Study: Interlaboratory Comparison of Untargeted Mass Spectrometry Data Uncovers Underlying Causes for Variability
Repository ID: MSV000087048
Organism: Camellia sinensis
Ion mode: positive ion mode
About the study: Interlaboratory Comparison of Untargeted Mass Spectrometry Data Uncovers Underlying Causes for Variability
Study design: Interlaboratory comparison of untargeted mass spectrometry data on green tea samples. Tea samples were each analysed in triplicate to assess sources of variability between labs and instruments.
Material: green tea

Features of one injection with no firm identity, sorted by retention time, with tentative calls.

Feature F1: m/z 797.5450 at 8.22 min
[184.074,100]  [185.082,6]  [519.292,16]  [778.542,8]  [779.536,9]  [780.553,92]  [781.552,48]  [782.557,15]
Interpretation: Best ion formula, uncertain: C41H79N2NaO9P+. Another ion of the same compound would help confirm this.

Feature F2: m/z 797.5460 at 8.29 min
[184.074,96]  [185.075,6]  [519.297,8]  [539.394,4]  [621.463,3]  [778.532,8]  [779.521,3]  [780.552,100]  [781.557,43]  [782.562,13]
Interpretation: Best ion formula, uncertain: C41H79N2NaO9P+. Another ion of the same compound would help confirm this.

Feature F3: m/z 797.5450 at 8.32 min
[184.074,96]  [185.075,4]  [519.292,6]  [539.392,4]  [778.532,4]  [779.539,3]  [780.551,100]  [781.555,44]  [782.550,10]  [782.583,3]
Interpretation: Best ion formula, uncertain: C41H79N2NaO9P+. Another ion of the same compound would help confirm this.

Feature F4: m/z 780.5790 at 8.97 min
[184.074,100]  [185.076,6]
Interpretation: Best ion formula, uncertain: C45H81NO7P+.

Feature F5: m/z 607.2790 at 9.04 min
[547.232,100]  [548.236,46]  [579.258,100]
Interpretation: Likely siloxane background ion. This scan alone may not settle the call. Confidence 0.93.

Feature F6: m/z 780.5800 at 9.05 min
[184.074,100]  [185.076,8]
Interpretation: Best ion formula, uncertain: C43H84NNaO7P+. Another ion of the same compound would help confirm this. Confidence 0.72.

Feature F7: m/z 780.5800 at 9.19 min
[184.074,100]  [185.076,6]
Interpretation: Best ion formula, uncertain: C43H84NNaO7P+. Another ion of the same compound would help confirm this. Confidence 0.58.

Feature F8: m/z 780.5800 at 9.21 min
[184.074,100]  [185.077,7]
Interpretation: Best ion formula, uncertain: C43H84NNaO7P+. Another ion of the same compound would help confirm this. Confidence 0.78.

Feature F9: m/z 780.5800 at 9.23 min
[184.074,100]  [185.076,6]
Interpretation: Best ion formula, uncertain: C43H84NNaO7P+. Another ion of the same compound would help confirm this. Confidence 0.77.

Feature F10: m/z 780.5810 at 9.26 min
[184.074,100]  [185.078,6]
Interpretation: Best ion formula, uncertain: C43H84NNaO7P+. Another ion of the same compound would help confirm this. Confidence 0.53.

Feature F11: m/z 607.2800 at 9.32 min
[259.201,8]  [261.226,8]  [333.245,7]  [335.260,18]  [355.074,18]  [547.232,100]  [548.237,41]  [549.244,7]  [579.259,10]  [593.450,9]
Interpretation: Likely siloxane background ion. This scan alone may not settle the call. Confidence 0.93.

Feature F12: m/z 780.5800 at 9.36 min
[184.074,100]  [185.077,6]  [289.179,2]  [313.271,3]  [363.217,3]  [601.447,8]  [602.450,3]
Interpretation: Best ion formula, uncertain: C43H84NNaO7P+. Another ion of the same compound would help confirm this. Confidence 0.64.

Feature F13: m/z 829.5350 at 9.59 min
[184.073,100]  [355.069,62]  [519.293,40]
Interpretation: Likely siloxane background ion. This scan alone may not settle the call. Confidence 0.93.

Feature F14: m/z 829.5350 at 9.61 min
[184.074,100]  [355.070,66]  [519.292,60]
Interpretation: Likely siloxane background ion. This scan alone may not settle the call. Confidence 0.93.

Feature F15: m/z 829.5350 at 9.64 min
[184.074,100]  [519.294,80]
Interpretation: Likely siloxane background ion. This scan alone may not settle the call. Confidence 0.93.
